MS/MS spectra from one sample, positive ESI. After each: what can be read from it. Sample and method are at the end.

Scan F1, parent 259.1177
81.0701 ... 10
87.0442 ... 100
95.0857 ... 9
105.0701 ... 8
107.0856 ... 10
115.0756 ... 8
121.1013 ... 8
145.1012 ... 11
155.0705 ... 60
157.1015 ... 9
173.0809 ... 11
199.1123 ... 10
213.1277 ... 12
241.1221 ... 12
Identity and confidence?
Ion C12H19O6+, likely [M+H]+ of C12H18O6; structure open. Confidence 0.84. Observed at 421 s.
Fragment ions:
- m/z 81.0701 C6H9+ (C6H10O6 lost)
- m/z 87.0442 C4H7O2+ (C8H12O4 lost)
- m/z 95.0857 C7H11+ (C5H8O6 lost)
- m/z 105.0701 C8H9+ (C4H10O6 lost)
- m/z 107.0856 C8H11+ (C4H8O6 lost)
- m/z 115.0756 C6H11O2+ (C6H8O4 lost)
- m/z 121.1013 C9H13+ (C3H6O6 lost)
- m/z 145.1012 C11H13+ (CH6O6 lost)
- m/z 155.0705 C8H11O3+ (C4H8O3 lost)
- m/z 173.0809 C8H13O4+ (C4H6O2 lost)

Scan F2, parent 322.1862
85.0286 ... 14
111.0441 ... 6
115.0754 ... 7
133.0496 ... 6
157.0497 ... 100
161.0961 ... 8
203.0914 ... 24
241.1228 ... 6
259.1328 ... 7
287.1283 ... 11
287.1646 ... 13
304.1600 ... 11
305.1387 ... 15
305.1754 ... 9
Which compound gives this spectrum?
Ion C14H28NO7+, likely [M+NH4]+ of C14H24O7; structure open. Confidence 0.88. Observed at 417 s.
Fragment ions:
- m/z 85.0286 C4H5O2+
- m/z 111.0441 C6H7O2+
- m/z 115.0754 C6H11O2+
- m/z 133.0496 C5H9O4+ (C9H19NO3 lost)
- m/z 157.0497 C7H9O4+ (C7H19NO3 lost)
- m/z 161.0961 C11H13O+ (C3H15NO6 lost)
- m/z 203.0914 C9H15O5+ (C5H13NO2 lost)

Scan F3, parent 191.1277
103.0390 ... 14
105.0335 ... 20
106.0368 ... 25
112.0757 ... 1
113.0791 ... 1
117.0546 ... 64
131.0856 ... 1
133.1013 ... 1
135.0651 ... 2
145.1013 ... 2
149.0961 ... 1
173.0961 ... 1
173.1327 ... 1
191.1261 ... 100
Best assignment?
Low-mass fragments fit 117.0546 C5H9O3+, 103.0390 C4H7O3+. Formula: undetermined. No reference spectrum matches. Observed at 430 s.

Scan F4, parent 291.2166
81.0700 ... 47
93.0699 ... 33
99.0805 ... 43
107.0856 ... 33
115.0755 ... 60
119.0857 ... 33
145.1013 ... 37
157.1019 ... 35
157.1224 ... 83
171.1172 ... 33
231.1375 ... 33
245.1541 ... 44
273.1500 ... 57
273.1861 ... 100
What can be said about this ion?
Ion formula probably C15H31O5+. A better scan would help confirm this. Confidence 0.74. Observed at 454 s.
Fragment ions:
- m/z 81.0700 C6H9+
- m/z 93.0699 C7H9+ (C8H22O5 lost)
- m/z 99.0805 C6H11O+ (C9H20O4 lost)
- m/z 107.0856 C8H11+ (C7H20O5 lost)
- m/z 115.0755 C6H11O2+ (C9H20O3 lost)
- m/z 119.0857 C9H11+ (C6H20O5 lost)
- m/z 145.1013 C11H13+ (C4H18O5 lost)
- m/z 157.1019 C12H13+ (C3H18O5 lost)
- m/z 157.1224 C9H17O2+ (C6H14O3 lost)

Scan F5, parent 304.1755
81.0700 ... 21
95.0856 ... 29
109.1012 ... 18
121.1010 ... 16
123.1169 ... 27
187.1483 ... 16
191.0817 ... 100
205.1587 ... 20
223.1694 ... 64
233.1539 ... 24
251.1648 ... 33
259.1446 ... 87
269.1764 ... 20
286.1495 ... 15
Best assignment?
The ion is C14H26NO6+. A better scan would help confirm this. Observed at 418 s.

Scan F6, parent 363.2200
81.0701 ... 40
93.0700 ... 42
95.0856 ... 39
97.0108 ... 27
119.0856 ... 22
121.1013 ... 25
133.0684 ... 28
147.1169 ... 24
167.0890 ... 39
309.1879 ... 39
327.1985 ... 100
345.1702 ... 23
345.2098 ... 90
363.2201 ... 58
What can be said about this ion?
Ion formula probably C18H35O5S+. Confidence 0.59. Observed at 421 s.
Fragment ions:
- m/z 81.0701 C6H9+
- m/z 93.0700 C7H9+
- m/z 95.0856 C7H11+
- m/z 97.0108 C5H5S+
- m/z 119.0856 C9H11+
- m/z 121.1013 C9H13+
- m/z 133.0684 C6H13OS+
- m/z 147.1169 C11H15+
- m/z 167.0890 C10H15S+ (C8H20O5 lost)
- m/z 309.1879 C18H29O2S+ (3 H2O lost)
- m/z 327.1985 C18H31O3S+ (2 H2O lost)
- m/z 345.2098 C18H33O4S+ (H2O lost)
- m/z 363.2201 C18H35O5S+ (precursor)

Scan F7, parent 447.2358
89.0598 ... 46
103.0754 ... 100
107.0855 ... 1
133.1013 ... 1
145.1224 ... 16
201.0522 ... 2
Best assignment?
Ion C23H36NaO7+, likely [M+Na]+ of C23H36O7; structure open. Another ion of the same compound would help confirm this. Confidence 0.83. Observed at 448 s.
Fragment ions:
- m/z 89.0598 C4H9O2+
- m/z 103.0754 C5H11O2+
- m/z 145.1224 C8H17O2+

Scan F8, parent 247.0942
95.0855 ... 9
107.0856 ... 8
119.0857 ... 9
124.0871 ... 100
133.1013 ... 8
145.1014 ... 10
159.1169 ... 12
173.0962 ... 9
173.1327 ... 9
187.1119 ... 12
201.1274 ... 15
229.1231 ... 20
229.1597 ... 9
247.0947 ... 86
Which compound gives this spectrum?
Ion C12H16NaO4+, likely [M+Na]+ of C12H16O4; structure open. Observed at 459 s.

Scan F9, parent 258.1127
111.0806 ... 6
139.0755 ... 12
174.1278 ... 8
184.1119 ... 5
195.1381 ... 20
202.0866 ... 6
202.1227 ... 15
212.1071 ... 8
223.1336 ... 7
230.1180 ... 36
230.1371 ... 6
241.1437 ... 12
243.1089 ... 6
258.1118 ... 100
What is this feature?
Ion formula probably C15H16NO3+. Confidence 0.69. Observed at 446 s.
Fragment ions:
- m/z 111.0806 C7H11O+ (C8H5NO2 lost)
- m/z 139.0755 C8H11O2+ (C7H5NO lost)
- m/z 174.1278 C12H16N+ (C3O3 lost)
- m/z 184.1119 C13H14N+ (C2H2O3 lost)
- m/z 202.0866 C12H12NO2+ (C3H4O lost)
- m/z 202.1227 C13H16NO+ (C2O2 lost)
- m/z 212.1071 C14H14NO+ (CH2O2 lost)
- m/z 230.1180 C14H16NO2+ (CO lost)
- m/z 258.1118 C15H16NO3+ (precursor)

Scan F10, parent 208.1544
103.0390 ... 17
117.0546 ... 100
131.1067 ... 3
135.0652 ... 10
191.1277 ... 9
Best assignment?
Ion C9H22NO4+, likely [M+NH4]+ of C9H18O4; structure open. Some main peaks are unassigned, so the spectrum may be mixed. Observed at 426 s.

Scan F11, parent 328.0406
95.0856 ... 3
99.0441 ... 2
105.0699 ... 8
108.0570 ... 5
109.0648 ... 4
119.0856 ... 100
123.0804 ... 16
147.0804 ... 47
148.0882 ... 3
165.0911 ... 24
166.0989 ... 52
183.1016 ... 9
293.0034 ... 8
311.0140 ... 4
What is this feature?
Low-mass fragments fit 123.0804 C8H11O+, 119.0856 C9H11+, 105.0699 C8H9+. Tentative formulas, best first: C14H15ClNO4S+, score 0.44. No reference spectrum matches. Observed at 420 s.

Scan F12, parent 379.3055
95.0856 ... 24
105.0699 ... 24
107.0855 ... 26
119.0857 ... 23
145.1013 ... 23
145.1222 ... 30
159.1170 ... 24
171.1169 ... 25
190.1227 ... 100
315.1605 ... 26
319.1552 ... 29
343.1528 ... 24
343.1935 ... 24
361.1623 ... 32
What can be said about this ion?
Ion formula probably C20H43O6+. This spectrum alone may not be enough to confirm it. Confidence 0.77. Observed at 437 s.
Fragment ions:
- m/z 95.0856 C7H11+
- m/z 105.0699 C8H9+
- m/z 107.0855 C8H11+
- m/z 119.0857 C9H11+
- m/z 145.1013 C11H13+
- m/z 145.1222 C8H17O2+
- m/z 159.1170 C12H15+
- m/z 171.1169 C13H15+

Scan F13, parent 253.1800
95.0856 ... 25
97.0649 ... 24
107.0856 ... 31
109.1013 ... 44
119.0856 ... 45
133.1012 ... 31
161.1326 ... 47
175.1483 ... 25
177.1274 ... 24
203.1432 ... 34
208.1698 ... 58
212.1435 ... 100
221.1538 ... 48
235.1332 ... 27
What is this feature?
The ion is C15H25O3+. Confidence 1.00. Observed at 428 s.
Ranked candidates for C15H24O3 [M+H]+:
- CCC=CCC1C(=O)CCC1CCCC(=O)OC, p=26%
- 5-methoxytetradeca-6,8,11-trienoic acid, CCC=CCC=CC=CC(CCCC(=O)O)OC, p=4%
- none of these, p=70%
Fragment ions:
- m/z 95.0856 C7H11+ (C8H14O3 lost)
- m/z 97.0649 C6H9O+ (C9H16O2 lost)
- m/z 107.0856 C8H11+ (C7H14O3 lost)
- m/z 109.1013 C8H13+ (C7H12O3 lost)
- m/z 119.0856 C9H11+ (C6H14O3 lost)
- m/z 133.1012 C10H13+ (C5H12O3 lost)
- m/z 161.1326 C12H17+ (C3H8O3 lost)
- m/z 175.1483 C13H19+ (C2H6O3 lost)
- m/z 177.1274 C12H17O+ (C3H8O2 lost)
- m/z 203.1432 C14H19O+ (CH6O2 lost)
- m/z 221.1538 C14H21O2+ (CH4O lost)

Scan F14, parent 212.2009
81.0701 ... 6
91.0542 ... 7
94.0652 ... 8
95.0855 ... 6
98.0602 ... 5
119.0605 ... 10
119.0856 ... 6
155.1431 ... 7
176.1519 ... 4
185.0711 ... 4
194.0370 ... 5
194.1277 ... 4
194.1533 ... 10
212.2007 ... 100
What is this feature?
Ion formula probably C13H26NO+. Observed at 435 s.

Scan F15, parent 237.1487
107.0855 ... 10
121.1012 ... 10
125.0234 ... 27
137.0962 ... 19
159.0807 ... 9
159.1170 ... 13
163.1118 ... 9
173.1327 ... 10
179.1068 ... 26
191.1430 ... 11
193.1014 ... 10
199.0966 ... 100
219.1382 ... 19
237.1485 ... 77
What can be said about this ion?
The ion is C14H21O3+. Confidence 1.00. Observed at 443 s.
Fragment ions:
- m/z 107.0855 C8H11+ (C6H10O3 lost)
- m/z 121.1012 C9H13+ (C5H8O3 lost)
- m/z 125.0234 C6H5O3+ (C8H16 lost)
- m/z 137.0962 C9H13O+ (C5H8O2 lost)
- m/z 159.0807 C11H11O+ (C3H10O2 lost)
- m/z 159.1170 C12H15+ (C2H6O3 lost)
- m/z 163.1118 C11H15O+ (C3H6O2 lost)
- m/z 173.1327 C13H17+ (CH2O2 + H2O lost)
- m/z 179.1068 C11H15O2+ (C3H6O lost)
- m/z 191.1430 C13H19O+ (CH2O2 lost)
- m/z 219.1382 C14H19O2+ (H2O lost)
- m/z 237.1485 C14H21O3+ (precursor)

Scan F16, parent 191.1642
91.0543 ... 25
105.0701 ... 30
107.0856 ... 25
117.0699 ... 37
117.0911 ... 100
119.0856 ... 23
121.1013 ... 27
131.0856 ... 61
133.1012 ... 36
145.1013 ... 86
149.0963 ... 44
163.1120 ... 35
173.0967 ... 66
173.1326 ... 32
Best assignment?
Ion C10H23O3+, likely [M+H]+ of C10H22O3; structure open. Some main peaks are unassigned, so the spectrum may be mixed. Observed at 414 s.

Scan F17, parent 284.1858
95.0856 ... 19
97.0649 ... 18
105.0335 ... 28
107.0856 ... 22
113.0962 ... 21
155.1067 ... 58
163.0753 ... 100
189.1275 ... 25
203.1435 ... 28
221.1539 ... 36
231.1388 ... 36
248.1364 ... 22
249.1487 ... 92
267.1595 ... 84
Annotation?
Ion C15H26NO4+, likely [M+NH4]+ of C15H22O4; structure open. Confidence 0.93. Observed at 461 s.
Fragment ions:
- m/z 95.0856 C7H11+ (C8H15NO4 lost)
- m/z 97.0649 C6H9O+ (C9H17NO3 lost)
- m/z 105.0335 C7H5O+ (C8H21NO3 lost)
- m/z 107.0856 C8H11+ (C7H15NO4 lost)
- m/z 113.0962 C7H13O+ (C8H13NO3 lost)
- m/z 155.1067 C9H15O2+ (C6H11NO2 lost)
- m/z 189.1275 C13H17O+ (C2H9NO3 lost)
- m/z 203.1435 C14H19O+ (CH7NO3 lost)
- m/z 221.1539 C14H21O2+ (CH5NO2 lost)
- m/z 231.1388 C15H19O2+ (2 H2O + NH3 lost)
- m/z 249.1487 C15H21O3+ (H2O + NH3 lost)
- m/z 267.1595 C15H23O4+ (NH3 lost)

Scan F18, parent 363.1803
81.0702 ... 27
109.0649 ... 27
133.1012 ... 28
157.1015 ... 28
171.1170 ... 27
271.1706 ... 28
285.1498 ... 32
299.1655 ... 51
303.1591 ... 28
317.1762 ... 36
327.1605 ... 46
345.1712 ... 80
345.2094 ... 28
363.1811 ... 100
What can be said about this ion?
Ion C20H27O6+, likely [M+H]+ of C20H26O6; structure open. Confidence 0.93. Observed at 413 s.
Fragment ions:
- m/z 81.0702 C6H9+
- m/z 109.0649 C7H9O+
- m/z 133.1012 C10H13+
- m/z 157.1015 C12H13+
- m/z 171.1170 C13H15+ (C7H12O6 lost)
- m/z 303.1591 C18H23O4+ (C2H4O2 lost)
- m/z 363.1811 C20H27O6+ (precursor)

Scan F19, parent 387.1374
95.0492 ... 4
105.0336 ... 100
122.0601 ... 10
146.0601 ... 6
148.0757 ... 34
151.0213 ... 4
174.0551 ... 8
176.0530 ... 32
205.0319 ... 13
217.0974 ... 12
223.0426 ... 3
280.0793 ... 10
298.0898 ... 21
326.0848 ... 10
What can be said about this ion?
Ion C20H23N2O4S+, likely [M+H]+ of C20H22N2O4S; structure open. Confidence 0.90. Observed at 425 s.
Fragment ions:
- m/z 105.0336 C7H5O+
- m/z 122.0601 C7H8NO+
- m/z 146.0601 C9H8NO+
- m/z 148.0757 C9H10NO+
- m/z 174.0551 C10H8NO2+
- m/z 176.0530 C10H10NS+
- m/z 205.0319 C11H9O2S+ (C9H14N2O2 lost)
- m/z 217.0974 C12H13N2O2+ (C8H10O2S lost)
- m/z 280.0793 C17H14NOS+ (C3H9NO3 lost)
- m/z 298.0898 C17H16NO2S+ (C3H7NO2 lost)
- m/z 326.0848 C18H16NO3S+ (C2H7NO lost)

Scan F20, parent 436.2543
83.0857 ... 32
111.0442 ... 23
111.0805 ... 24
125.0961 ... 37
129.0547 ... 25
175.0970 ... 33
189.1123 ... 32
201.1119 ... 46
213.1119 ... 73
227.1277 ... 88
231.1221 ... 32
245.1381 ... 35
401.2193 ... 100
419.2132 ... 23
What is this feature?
The ion is C20H38NO9+. Class: Glycerolipids. Confidence 1.00. Observed at 454 s.
Fragment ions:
- m/z 83.0857 C6H11+
- m/z 111.0442 C6H7O2+
- m/z 111.0805 C7H11O+
- m/z 125.0961 C8H13O+
- m/z 129.0547 C6H9O3+
- m/z 175.0970 C8H15O4+
- m/z 189.1123 C9H17O4+
- m/z 201.1119 C10H17O4+
- m/z 213.1119 C11H17O4+
- m/z 227.1277 C12H19O4+
- m/z 231.1221 C11H19O5+
- m/z 245.1381 C12H21O5+ (C8H17NO4 lost)

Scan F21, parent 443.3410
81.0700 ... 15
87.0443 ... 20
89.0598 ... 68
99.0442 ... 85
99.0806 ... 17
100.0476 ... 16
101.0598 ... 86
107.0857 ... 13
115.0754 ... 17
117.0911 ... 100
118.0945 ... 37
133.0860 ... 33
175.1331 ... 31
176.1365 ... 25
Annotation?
[M+NH4]+ of C21H44O8; a weak lead is PPG (7), CC(O)COC(C)COC(C)COC(C)COC(C)COC(C)COC(C)CO or something close to it. Class: Organooxygen compounds. What was isolated is the M+1 isotope of that ion. Confidence 0.66. Observed at 435 s.

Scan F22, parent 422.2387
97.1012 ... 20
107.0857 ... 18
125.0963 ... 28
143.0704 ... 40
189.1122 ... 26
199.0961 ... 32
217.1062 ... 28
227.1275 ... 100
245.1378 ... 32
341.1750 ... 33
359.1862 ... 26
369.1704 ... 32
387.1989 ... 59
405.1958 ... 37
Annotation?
Ion formula probably C19H36NO9+. Observed at 423 s.
Fragment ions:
- m/z 97.1012 C7H13+
- m/z 107.0857 C8H11+
- m/z 125.0963 C8H13O+
- m/z 143.0704 C7H11O3+
- m/z 189.1122 C9H17O4+
- m/z 199.0961 C10H15O4+
- m/z 227.1275 C12H19O4+ (C7H17NO5 lost)
- m/z 245.1378 C12H21O5+ (C7H15NO4 lost)

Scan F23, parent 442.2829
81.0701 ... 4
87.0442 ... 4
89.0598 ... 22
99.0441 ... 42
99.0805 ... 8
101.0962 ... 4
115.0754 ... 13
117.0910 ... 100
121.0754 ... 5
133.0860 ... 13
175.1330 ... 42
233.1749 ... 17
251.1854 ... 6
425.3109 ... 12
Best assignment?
Low-mass fragments fit 133.0860 C6H13O3+, 117.0910 C6H13O2+, 115.0754 C6H11O2+, 99.0805 C6H11O+, 99.0441 C5H7O2+, 89.0598 C4H9O2+. Tentative formulas, best first: C20H44NO7S+, score 0.09. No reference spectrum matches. Observed at 433 s.

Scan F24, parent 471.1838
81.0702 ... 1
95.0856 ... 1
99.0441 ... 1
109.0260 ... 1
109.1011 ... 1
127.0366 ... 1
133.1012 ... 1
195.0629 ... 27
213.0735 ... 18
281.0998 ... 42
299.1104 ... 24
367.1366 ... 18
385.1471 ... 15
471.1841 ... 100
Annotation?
[M+Na]+ of C20H32O11, probably CC(O)CC(=O)OC(C)CC(=O)OC(C)CC(=O)OC(C)CC(=O)OC(C)CC(=O)O. Class: Carboxylic acids and derivatives. Confidence 0.78. Observed at 440 s.
Ranked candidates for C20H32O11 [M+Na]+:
- CC(O)CC(=O)OC(C)CC(=O)OC(C)CC(=O)OC(C)CC(=O)OC(C)CC(=O)O, p=78%
- none of these, p=22%
Fragment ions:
- m/z 195.0629 C8H12NaO4+
- m/z 213.0735 C8H14NaO5+
- m/z 281.0998 C12H18NaO6+ (C8H14O5 lost)
- m/z 299.1104 C12H20NaO7+ (C8H12O4 lost)
- m/z 367.1366 C16H24NaO8+ (C4H8O3 lost)
- m/z 385.1471 C16H26NaO9+ (C4H6O2 lost)
- m/z 471.1841 C20H32NaO11+ (precursor)

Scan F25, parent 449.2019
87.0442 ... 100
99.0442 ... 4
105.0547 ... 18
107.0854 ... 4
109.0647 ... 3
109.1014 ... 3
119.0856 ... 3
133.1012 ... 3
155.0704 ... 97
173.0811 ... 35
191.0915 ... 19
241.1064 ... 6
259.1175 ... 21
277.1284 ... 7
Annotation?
[M+H]+ of C20H32O11; a weak lead is CC(O)CC(=O)OC(C)CC(=O)OC(C)CC(=O)OC(C)CC(=O)OC(C)CC(=O)O or something close to it. Class: Carboxylic acids and derivatives. Confidence 0.51. Observed at 438 s.
Ranked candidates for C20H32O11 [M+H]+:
- CC(O)CC(=O)OC(C)CC(=O)OC(C)CC(=O)OC(C)CC(=O)OC(C)CC(=O)O, p=31%
- none of these, p=69%
Fragment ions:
- m/z 87.0442 C4H7O2+
- m/z 105.0547 C4H9O3+
- m/z 155.0704 C8H11O3+
- m/z 173.0811 C8H13O4+
- m/z 191.0915 C8H15O5+
- m/z 241.1064 C12H17O5+
- m/z 259.1175 C12H19O6+ (C8H14O5 lost)
- m/z 277.1284 C12H21O7+ (C8H12O4 lost)

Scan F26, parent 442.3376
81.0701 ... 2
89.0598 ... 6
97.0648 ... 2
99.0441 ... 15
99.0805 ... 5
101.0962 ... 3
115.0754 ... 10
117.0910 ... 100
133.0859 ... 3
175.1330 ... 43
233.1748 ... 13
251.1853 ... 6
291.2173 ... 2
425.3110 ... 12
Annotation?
[M+NH4]+ of C21H44O8, probably PPG (7), CC(O)COC(C)COC(C)COC(C)COC(C)COC(C)COC(C)CO. Class: Organooxygen compounds. Confidence 0.75. Observed at 429 s.
Ranked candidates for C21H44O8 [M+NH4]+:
- PPG (7), CC(O)COC(C)COC(C)COC(C)COC(C)COC(C)COC(C)CO, p=75%
- CC(O)COCC(C)OCC(C)OCC(C)OCC(C)OCC(C)OCC(C)O, p=4%
- none of these, p=21%
Fragment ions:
- m/z 89.0598 C4H9O2+
- m/z 99.0441 C5H7O2+
- m/z 99.0805 C6H11O+
- m/z 115.0754 C6H11O2+
- m/z 117.0910 C6H13O2+
- m/z 175.1330 C9H19O3+
- m/z 233.1748 C12H25O4+
- m/z 251.1853 C12H27O5+ (C9H21NO3 lost)
- m/z 425.3110 C21H45O8+ (NH3 lost)

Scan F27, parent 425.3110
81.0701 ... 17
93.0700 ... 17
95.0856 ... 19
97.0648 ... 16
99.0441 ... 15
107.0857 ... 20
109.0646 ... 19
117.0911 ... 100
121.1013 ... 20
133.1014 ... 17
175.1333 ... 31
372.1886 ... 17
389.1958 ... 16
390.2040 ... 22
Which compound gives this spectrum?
[M+H]+ of C21H44O8; probably PPG (7), CC(O)COC(C)COC(C)COC(C)COC(C)COC(C)COC(C)CO or a near isomer. Class: Organooxygen compounds. Confidence 0.81. Observed at 432 s.
Ranked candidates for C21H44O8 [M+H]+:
- PPG (7), CC(O)COC(C)COC(C)COC(C)COC(C)COC(C)COC(C)CO, p=33%
- none of these, p=67%
Fragment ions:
- m/z 81.0701 C6H9+
- m/z 93.0700 C7H9+
- m/z 95.0856 C7H11+
- m/z 97.0648 C6H9O+
- m/z 99.0441 C5H7O2+
- m/z 107.0857 C8H11+
- m/z 109.0646 C7H9O+
- m/z 117.0911 C6H13O2+
- m/z 121.1013 C9H13+
- m/z 133.1014 C10H13+
- m/z 175.1333 C9H19O3+

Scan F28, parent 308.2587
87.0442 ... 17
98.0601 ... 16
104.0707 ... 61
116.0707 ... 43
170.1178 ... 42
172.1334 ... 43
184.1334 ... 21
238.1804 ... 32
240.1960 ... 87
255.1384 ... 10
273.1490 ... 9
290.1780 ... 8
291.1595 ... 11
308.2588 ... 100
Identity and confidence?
Ion formula probably C19H34NO2+. A better scan would help confirm this. Confidence 0.77. Observed at 407 s.
Fragment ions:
- m/z 87.0442 C4H7O2+
- m/z 98.0601 C5H8NO+
- m/z 104.0707 C4H10NO2+
- m/z 116.0707 C5H10NO2+ (C14H24 lost)
- m/z 170.1178 C9H16NO2+ (C10H18 lost)
- m/z 172.1334 C9H18NO2+ (C10H16 lost)
- m/z 184.1334 C10H18NO2+ (C9H16 lost)
- m/z 238.1804 C14H24NO2+ (C5H10 lost)
- m/z 240.1960 C14H26NO2+ (C5H8 lost)
- m/z 308.2588 C19H34NO2+ (precursor)

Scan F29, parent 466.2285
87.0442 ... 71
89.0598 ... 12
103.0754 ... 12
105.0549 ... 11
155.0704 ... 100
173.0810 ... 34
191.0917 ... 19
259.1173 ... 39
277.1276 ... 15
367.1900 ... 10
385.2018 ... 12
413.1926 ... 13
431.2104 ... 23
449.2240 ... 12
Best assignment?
[M+NH4]+ of C20H32O11; a weak lead is CC(O)CC(=O)OC(C)CC(=O)OC(C)CC(=O)OC(C)CC(=O)OC(C)CC(=O)O or something close to it. Confidence 0.51. Observed at 447 s.
Ranked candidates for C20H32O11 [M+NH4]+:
- CC(O)CC(=O)OC(C)CC(=O)OC(C)CC(=O)OC(C)CC(=O)OC(C)CC(=O)O, p=29%
- none of these, p=71%
Fragment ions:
- m/z 87.0442 C4H7O2+
- m/z 89.0598 C4H9O2+
- m/z 103.0754 C5H11O2+
- m/z 105.0549 C4H9O3+
- m/z 155.0704 C8H11O3+
- m/z 173.0810 C8H13O4+
- m/z 191.0917 C8H15O5+
- m/z 259.1173 C12H19O6+
- m/z 277.1276 C12H21O7+ (C8H15NO4 lost)

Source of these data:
Source given for the study: environmental samples
Instrument: Q Exactive
Study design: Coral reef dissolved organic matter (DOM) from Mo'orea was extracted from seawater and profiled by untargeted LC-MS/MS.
Method: Q Exactive LC-MS/MS, PPL extract
Setting: coral reef, Mo'orea
Material: seawater DOM (PPL extract)
Study: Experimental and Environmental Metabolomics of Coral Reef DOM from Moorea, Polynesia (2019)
